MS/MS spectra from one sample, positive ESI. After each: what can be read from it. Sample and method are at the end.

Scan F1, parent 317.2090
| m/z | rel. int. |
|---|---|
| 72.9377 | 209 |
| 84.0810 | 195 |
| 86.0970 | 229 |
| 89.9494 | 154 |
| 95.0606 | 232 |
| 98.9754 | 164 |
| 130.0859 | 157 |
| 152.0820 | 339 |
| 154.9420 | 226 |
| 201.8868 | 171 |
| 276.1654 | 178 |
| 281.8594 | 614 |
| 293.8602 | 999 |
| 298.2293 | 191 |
Best ion formula, uncertain: C15H29N2O5+. A better scan would help confirm this. tR 51 s.

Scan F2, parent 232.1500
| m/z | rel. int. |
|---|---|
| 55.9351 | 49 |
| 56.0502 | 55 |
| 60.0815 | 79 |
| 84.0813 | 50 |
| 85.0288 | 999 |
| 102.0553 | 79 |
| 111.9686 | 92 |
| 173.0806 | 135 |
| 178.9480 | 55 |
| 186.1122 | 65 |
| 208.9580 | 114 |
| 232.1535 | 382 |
By mass alone: 84.0813 C5H10N+, 60.0815 C3H10N+, 56.0502 C3H6N+. tR 50 s.

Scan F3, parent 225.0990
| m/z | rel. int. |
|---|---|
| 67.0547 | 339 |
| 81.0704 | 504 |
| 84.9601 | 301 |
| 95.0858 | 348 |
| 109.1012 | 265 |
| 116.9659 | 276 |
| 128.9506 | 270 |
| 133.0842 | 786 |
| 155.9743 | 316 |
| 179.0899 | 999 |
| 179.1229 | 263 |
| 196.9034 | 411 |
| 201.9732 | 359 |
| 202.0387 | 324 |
Likely inorganic or metal-containing ion. A better scan would help confirm this. Confidence 0.78. tR 45 s.

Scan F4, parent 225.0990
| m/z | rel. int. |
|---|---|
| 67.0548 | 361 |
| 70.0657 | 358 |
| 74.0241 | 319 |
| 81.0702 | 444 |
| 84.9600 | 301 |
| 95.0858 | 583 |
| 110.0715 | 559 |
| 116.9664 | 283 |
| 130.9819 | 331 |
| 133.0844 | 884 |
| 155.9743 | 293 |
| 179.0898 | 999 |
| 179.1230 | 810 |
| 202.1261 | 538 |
Likely inorganic or metal-containing ion. A better scan would help confirm this. Confidence 0.78. tR 42 s.

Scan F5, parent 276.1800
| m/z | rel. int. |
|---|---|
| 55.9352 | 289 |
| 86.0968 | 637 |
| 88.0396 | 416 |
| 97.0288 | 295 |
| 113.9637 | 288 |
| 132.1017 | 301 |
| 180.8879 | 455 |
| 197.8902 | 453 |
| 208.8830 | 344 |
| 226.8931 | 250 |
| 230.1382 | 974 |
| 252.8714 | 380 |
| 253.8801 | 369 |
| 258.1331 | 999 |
Likely inorganic or metal-containing ion. A better scan would help confirm this. Confidence 0.78. tR 44 s.

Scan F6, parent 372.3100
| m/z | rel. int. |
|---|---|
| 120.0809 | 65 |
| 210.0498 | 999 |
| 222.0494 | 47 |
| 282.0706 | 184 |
Best ion formula, uncertain: C21H42NO4+. A better scan would help confirm this. Much of the strong signal is not assigned to this ion. tR 41 s.

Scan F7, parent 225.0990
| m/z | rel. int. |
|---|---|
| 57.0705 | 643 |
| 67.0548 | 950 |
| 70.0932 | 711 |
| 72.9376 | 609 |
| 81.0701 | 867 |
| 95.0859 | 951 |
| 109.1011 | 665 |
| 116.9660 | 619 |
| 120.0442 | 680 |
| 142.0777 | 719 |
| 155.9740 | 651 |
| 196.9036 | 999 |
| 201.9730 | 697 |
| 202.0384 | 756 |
By mass alone: 95.0859 C7H11+, 81.0701 C6H9+, 67.0548 C5H7+, 57.0705 C4H9+. tR 52 s.

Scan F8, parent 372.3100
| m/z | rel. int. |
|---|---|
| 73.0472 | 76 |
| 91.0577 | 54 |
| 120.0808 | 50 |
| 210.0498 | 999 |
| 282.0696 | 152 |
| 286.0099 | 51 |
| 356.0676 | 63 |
Best ion formula, uncertain: C21H42NO4+. A better scan would help confirm this. Much of the strong signal is not assigned to this ion. tR 44 s.

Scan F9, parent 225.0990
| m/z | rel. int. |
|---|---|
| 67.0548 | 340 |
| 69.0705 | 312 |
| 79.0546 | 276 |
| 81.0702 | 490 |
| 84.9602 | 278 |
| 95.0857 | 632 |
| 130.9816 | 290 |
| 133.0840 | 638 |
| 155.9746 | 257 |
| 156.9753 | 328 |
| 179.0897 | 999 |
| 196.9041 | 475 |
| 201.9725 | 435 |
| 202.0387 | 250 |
Likely inorganic or metal-containing ion. A better scan would help confirm this. Confidence 0.78. tR 46 s.

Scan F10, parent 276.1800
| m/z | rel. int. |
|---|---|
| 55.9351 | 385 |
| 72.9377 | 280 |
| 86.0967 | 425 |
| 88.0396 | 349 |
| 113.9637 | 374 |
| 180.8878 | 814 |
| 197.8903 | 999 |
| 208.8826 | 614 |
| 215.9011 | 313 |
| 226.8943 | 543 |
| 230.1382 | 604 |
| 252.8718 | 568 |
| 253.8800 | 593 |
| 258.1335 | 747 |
Likely inorganic or metal-containing ion. Confidence 0.80. tR 49 s.

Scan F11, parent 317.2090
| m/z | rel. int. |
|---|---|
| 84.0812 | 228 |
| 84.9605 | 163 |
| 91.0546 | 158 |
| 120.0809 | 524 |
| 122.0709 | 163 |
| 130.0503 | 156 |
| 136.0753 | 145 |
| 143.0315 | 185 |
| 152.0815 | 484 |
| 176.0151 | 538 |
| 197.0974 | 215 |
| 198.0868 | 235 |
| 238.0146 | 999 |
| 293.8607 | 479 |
Best ion formula, uncertain: C15H29N2O5+. A better scan would help confirm this. tR 42 s.

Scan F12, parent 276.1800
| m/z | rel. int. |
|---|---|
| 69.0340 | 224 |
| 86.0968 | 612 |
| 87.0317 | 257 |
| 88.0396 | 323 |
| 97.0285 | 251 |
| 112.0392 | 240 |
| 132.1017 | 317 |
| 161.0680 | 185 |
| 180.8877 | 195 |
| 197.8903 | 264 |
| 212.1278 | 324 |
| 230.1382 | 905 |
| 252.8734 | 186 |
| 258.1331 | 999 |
Likely inorganic or metal-containing ion. A better scan would help confirm this. Confidence 0.78. tR 41 s.

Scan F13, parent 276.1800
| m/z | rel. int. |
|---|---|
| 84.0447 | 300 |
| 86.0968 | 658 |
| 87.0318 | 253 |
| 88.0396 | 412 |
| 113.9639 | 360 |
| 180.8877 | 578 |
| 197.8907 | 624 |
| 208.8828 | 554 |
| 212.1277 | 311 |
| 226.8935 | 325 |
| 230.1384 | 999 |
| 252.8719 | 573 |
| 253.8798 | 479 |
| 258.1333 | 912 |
Likely inorganic or metal-containing ion. A better scan would help confirm this. Confidence 0.78. tR 45 s.

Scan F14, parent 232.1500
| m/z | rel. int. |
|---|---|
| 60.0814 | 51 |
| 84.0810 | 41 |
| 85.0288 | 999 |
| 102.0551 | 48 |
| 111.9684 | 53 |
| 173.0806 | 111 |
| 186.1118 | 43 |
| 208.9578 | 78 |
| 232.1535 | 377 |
By mass alone: 60.0814 C3H10N+. tR 53 s.

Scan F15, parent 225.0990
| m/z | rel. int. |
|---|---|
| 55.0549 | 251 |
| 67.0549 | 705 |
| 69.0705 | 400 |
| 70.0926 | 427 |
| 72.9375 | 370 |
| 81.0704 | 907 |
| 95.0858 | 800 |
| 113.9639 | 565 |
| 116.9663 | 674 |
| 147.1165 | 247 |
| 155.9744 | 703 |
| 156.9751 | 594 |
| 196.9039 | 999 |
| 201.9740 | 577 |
Likely inorganic or metal-containing ion. A better scan would help confirm this. Confidence 0.78. tR 51 s.

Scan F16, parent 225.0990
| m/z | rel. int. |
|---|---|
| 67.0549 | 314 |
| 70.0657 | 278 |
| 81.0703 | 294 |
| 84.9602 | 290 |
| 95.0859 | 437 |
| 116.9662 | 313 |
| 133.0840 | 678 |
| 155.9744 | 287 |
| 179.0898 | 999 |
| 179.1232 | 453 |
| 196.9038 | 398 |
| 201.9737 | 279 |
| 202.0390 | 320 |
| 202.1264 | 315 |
Likely inorganic or metal-containing ion. A better scan would help confirm this. Confidence 0.78. tR 43 s.

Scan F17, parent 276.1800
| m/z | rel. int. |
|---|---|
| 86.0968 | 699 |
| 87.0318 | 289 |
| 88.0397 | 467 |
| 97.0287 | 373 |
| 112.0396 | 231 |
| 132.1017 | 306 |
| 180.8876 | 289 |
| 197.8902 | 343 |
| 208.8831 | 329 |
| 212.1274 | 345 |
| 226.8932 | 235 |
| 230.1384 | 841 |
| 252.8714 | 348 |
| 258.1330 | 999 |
Likely inorganic or metal-containing ion. A better scan would help confirm this. Confidence 0.78. tR 43 s.

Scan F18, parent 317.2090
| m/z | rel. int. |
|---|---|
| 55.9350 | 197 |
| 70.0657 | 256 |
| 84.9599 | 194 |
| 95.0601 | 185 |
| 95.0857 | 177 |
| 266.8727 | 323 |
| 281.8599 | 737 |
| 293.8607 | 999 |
Best ion formula, uncertain: C15H29N2O5+. A better scan would help confirm this. tR 54 s.

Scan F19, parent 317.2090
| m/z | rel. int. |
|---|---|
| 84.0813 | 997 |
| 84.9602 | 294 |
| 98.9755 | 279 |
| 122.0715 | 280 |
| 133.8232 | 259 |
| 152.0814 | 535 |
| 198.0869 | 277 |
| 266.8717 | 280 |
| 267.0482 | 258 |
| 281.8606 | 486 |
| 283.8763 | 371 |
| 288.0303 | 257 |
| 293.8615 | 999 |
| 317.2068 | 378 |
Best ion formula, uncertain: C15H29N2O5+. A better scan would help confirm this. tR 46 s.

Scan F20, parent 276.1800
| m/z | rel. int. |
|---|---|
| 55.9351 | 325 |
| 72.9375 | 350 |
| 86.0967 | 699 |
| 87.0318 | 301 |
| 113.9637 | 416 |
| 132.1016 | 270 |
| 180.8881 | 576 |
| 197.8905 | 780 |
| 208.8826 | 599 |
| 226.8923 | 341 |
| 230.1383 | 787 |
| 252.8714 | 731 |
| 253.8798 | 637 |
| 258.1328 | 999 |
Likely inorganic or metal-containing ion. A better scan would help confirm this. Confidence 0.78. tR 46 s.

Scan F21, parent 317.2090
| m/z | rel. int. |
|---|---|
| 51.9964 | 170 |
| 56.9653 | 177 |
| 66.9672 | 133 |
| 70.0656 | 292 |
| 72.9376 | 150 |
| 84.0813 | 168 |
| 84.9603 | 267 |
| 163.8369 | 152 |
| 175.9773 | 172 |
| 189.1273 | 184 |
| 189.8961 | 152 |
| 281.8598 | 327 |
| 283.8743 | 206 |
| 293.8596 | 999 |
Best ion formula, uncertain: C15H29N2O5+. A better scan would help confirm this. tR 52 s.

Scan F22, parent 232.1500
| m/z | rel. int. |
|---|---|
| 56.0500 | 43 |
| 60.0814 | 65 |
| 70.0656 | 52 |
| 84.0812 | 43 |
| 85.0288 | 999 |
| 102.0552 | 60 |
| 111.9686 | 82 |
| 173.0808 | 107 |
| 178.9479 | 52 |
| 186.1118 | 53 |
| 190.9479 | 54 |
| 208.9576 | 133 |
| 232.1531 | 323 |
By mass alone: 70.0656 C4H8N+, 60.0814 C3H10N+. tR 49 s.

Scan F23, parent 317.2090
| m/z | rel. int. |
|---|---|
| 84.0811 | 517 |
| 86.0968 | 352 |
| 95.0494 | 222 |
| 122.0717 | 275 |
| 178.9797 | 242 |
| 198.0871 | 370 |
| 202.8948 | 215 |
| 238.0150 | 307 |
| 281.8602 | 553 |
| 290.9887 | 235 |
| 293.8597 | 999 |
Best ion formula, uncertain: C15H29N2O5+. A better scan would help confirm this. tR 47 s.

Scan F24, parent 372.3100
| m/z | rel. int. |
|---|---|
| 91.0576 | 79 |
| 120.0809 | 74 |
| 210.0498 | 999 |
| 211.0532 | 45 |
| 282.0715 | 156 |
Best ion formula, uncertain: C21H42NO4+. A better scan would help confirm this. Much of the strong signal is not assigned to this ion. tR 42 s.

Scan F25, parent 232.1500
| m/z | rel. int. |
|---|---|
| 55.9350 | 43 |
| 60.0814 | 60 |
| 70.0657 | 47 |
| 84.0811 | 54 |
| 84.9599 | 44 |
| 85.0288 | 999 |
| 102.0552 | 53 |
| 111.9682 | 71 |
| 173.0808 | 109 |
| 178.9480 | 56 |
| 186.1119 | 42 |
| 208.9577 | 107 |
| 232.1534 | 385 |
By mass alone: 84.0811 C5H10N+, 60.0814 C3H10N+. tR 51 s.

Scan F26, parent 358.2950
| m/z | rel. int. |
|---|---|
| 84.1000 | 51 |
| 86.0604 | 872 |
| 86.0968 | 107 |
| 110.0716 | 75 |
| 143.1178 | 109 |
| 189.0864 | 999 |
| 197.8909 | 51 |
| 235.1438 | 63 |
By mass alone: 86.0968 C5H12N+, 86.0604 C4H8NO+. tR 50 s.

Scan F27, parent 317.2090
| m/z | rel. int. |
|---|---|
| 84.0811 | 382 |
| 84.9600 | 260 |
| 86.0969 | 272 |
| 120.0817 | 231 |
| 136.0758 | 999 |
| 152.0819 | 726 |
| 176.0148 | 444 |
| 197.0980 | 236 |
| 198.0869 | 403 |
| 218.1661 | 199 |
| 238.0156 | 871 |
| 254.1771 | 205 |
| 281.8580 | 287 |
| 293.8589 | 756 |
Best ion formula, uncertain: C15H29N2O5+. A better scan would help confirm this. tR 44 s.

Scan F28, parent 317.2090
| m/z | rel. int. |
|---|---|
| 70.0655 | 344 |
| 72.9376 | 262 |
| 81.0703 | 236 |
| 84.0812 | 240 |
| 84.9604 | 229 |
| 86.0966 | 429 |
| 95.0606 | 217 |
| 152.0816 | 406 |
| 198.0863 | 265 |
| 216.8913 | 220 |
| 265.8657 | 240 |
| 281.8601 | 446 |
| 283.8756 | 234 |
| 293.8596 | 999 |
Best ion formula, uncertain: C15H29N2O5+. A better scan would help confirm this. tR 50 s.

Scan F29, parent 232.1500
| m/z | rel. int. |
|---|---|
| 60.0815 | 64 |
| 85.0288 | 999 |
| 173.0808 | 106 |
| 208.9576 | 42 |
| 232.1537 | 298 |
By mass alone: 60.0815 C3H10N+. tR 54 s.

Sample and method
Organism: Papio
Mass spectrometer: Q Exactive
Preparation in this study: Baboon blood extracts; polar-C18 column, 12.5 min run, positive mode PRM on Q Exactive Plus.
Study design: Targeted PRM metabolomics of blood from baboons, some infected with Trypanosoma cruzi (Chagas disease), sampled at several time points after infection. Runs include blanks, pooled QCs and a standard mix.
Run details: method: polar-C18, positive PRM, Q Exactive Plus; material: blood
Study: Massive UTEP BB Pos PRM 04192019
